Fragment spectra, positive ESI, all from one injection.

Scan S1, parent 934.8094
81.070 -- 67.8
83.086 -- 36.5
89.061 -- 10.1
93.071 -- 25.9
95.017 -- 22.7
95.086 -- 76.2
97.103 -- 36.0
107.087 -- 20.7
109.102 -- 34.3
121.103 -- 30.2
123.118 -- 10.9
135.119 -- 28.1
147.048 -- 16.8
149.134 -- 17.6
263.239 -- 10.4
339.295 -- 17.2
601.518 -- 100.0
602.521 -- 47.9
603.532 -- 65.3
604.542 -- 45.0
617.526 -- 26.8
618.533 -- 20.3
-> Best ion formula, uncertain: C57H108NO8+. This ion alone may not settle the call. RT = 7.6 min

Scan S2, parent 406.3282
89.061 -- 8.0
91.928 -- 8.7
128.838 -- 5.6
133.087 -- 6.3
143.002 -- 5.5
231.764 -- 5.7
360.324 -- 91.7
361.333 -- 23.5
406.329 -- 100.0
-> Tentatively 4-hydroxy-1-octadecylpyrrolidine-2-carboxylic acid, CCCCCCCCCCCCCCCCCCN1CC(O)CC1C(=O)O or a related isomer (C23H45NO3, [M+Na]+). RT = 7.6 min.
Peaks:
  360.324: C22H43NNaO+ (loss of CH2O2)
  406.329: C23H45NNaO3+ precursor

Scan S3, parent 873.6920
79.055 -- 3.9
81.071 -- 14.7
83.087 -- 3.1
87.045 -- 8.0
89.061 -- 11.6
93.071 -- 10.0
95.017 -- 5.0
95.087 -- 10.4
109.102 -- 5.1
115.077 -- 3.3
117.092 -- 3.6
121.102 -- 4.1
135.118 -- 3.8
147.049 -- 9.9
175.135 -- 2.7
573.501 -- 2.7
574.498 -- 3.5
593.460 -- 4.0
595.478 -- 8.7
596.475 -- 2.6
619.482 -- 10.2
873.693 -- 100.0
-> Small ions: 135.118 C10H15+, 121.102 C9H13+, 117.092 C6H13O2+, 109.102 C8H13+, 87.045 C4H7O2+, 79.055 C6H7+. Formula: undetermined. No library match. RT = 7.5 min

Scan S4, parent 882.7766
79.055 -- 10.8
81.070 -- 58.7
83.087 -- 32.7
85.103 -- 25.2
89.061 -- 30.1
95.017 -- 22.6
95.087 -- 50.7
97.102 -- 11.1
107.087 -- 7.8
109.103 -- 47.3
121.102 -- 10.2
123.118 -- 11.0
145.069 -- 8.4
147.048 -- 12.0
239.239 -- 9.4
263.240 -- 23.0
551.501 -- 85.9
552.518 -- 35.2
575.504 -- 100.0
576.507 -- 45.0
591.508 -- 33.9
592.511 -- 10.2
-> Small ions: 123.118 C9H15+, 121.102 C9H13+, 107.087 C8H11+, 97.102 C7H13+, 81.070 C6H9+, 79.055 C6H7+. Formula: undetermined. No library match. RT = 7.6 min

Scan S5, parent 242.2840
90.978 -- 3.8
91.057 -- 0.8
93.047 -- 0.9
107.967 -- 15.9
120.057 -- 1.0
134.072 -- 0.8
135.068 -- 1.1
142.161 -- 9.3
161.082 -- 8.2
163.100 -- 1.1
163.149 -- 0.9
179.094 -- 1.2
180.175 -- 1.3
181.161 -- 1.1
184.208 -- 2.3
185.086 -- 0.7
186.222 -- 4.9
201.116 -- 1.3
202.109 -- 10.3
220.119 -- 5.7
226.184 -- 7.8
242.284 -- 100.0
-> The ion is C16H36N+. RT = 7.6 min

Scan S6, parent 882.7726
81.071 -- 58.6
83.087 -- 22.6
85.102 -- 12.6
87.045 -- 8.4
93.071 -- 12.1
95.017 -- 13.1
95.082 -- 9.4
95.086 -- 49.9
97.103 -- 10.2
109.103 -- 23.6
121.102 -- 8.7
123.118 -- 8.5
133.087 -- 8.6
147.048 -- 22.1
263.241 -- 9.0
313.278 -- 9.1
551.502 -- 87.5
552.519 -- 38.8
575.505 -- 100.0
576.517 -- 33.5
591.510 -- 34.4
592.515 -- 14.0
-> Small ions: 133.087 C6H13O3+, 123.118 C9H15+, 121.102 C9H13+, 95.086 C7H11+, 93.071 C7H9+, 87.045 C4H7O2+, 85.102 C6H13+, 83.087 C6H11+, 81.071 C6H9+. Formula: undetermined. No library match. RT = 7.5 min

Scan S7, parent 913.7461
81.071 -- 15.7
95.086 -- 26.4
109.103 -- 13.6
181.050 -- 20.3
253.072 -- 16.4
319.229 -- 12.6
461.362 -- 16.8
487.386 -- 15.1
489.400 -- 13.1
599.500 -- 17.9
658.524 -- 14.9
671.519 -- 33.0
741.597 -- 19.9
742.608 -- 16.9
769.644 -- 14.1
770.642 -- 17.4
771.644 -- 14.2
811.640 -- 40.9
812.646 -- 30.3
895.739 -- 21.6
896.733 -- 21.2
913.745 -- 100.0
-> Precursor loses H2O to 895.739. Small ions: 95.086 C7H11+. Formula: undetermined. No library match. RT = 7.5 min

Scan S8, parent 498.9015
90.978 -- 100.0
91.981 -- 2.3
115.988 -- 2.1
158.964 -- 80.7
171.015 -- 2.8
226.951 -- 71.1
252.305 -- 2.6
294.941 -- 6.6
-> Reads as salt cluster ion (C7H3O10F6Na6+). RT = 7.6 min

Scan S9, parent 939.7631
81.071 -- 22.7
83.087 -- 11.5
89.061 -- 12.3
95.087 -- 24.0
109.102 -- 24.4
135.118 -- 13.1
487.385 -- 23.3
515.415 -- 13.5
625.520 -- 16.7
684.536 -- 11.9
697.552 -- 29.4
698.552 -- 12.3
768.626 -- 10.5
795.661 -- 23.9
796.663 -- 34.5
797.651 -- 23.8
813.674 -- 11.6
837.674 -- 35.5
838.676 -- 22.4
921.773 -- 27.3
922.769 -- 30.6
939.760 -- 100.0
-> Small ions: 135.118 C10H15+, 109.102 C8H13+, 89.061 C4H9O2+, 83.087 C6H11+. Possible markers: 89.061 (polyethylene glycol unit). Formula: undetermined. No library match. RT = 7.5 min

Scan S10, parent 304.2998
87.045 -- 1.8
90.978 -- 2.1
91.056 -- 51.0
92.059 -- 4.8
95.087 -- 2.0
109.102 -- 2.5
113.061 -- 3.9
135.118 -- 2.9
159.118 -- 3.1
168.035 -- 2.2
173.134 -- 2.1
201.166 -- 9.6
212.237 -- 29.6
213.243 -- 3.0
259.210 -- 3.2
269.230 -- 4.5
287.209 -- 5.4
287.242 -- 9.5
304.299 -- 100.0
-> Small ions: 135.118 C10H15+. Formula: undetermined. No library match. RT = 7.5 min

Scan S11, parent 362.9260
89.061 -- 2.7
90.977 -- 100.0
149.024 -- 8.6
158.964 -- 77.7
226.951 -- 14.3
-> Reads as salt cluster ion (C5H5O10Na6+). RT = 7.5 min

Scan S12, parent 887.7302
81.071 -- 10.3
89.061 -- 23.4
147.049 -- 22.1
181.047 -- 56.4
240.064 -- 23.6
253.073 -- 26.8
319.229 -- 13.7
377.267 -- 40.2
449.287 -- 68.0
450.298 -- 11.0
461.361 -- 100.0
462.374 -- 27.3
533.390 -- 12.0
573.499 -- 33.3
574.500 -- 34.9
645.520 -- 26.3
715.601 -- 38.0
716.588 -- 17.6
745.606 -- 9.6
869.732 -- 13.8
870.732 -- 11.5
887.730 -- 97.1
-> Small ions: 81.071 C6H9+. Formula: undetermined. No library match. RT = 7.6 min

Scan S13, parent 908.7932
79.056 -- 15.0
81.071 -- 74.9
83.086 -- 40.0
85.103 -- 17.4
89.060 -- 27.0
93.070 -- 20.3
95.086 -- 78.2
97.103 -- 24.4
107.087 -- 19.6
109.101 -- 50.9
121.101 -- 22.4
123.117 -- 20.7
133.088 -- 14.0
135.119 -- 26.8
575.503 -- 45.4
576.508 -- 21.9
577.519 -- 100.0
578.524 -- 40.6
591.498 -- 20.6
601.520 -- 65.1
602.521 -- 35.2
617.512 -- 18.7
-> Ion C55H106NO8+, likely [M+NH4]+ of C55H102O8; structure open. This ion alone may not settle the call. RT = 7.5 min.
Peaks:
  81.071: C6H9+
  83.086: C6H11+
  93.070: C7H9+
  95.086: C7H11+
  97.103: C7H13+
  107.087: C8H11+
  109.101: C8H13+
  121.101: C9H13+
  123.117: C9H15+
  575.503: C37H67O4+
  577.519: C37H69O4+

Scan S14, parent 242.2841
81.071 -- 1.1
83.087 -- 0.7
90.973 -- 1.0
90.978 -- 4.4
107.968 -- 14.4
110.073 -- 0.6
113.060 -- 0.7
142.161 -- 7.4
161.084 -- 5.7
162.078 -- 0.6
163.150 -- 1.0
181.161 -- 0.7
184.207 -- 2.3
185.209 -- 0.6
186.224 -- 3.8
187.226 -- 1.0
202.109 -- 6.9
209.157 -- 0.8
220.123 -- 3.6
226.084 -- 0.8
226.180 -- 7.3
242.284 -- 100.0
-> The ion is C16H36N+. RT = 7.5 min

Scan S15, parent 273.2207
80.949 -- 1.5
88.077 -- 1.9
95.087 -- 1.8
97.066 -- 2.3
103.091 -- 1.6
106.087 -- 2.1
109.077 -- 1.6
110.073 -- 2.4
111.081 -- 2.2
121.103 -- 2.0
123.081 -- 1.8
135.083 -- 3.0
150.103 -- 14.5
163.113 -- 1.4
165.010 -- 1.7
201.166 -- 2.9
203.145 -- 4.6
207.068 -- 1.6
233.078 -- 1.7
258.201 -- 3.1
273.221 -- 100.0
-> Small ions: 123.081 C8H11O+, 111.081 C7H11O+, 95.087 C7H11+. Formula: undetermined. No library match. RT = 7.6 min

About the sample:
Source given for the study: environmental samples
Mass spectrometer: Q-Exactive
Preparation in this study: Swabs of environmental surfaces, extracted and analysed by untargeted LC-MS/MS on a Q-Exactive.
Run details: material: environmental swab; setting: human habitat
Title: MS Human Habitat Group 2
Tags: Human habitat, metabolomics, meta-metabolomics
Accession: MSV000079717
